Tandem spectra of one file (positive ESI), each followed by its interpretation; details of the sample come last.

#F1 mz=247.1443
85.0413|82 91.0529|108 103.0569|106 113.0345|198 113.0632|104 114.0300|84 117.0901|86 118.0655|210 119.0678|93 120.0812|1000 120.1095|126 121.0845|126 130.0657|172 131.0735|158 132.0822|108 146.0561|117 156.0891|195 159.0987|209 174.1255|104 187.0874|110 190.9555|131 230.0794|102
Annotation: Best ion formula, uncertain: C14H19N2O2+. Observed at 187 s.
Peak assignments: 113.0345 = C4H5N2O2+ | 117.0901 = C6H13O2+ | 118.0655 = C8H8N+ | 120.0812 = C8H10N+ | 130.0657 = C9H8N+ | 131.0735 = C9H9N+•

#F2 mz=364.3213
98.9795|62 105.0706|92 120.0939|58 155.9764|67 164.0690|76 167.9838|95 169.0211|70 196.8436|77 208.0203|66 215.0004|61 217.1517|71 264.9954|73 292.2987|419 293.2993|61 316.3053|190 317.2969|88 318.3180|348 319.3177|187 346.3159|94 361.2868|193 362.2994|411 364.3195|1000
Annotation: Ion formula C23H42NO2+; adduct and structure open. Observed at 376 s.

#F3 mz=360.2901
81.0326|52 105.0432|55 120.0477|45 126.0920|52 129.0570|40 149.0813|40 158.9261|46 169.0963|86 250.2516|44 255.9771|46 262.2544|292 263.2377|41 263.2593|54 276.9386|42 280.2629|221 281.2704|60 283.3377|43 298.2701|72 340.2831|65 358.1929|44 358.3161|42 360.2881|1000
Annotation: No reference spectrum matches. No formula scored well. Neutral losses: HF to 340.2831. Observed at 379 s.

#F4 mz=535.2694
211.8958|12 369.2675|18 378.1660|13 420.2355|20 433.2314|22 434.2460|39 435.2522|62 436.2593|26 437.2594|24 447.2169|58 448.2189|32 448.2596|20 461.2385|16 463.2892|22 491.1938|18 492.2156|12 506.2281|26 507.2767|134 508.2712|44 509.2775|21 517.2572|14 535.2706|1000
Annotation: Best ion formula, uncertain: C33H35N4O3+. Likely class: Tetrapyrroles and derivatives. Observed at 502 s.
Peak assignments: 434.2460 = C31H32NO+ | 435.2522 = C29H31N4+ | 436.2593 = C29H32N4+• | 437.2594 = C30H33N2O+ (loss of C3H2N2O2) | 447.2169 = C29H27N4O+ (loss of C4H8O2) | 506.2281 = C31H30N4O3+• | 507.2767 = C32H35N4O2+ (loss of CO) | 517.2572 = C33H33N4O2+ (loss of H2O)

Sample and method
Organism or sample type: Mus musculus
Mass spectrometer: impact
Sample metadata: health: healthy; material: caecum tissue; extract: methanol-water (1:1); method: C18 RP-UHPLC, Bruker Maxis Impact, positive ESI
Dataset: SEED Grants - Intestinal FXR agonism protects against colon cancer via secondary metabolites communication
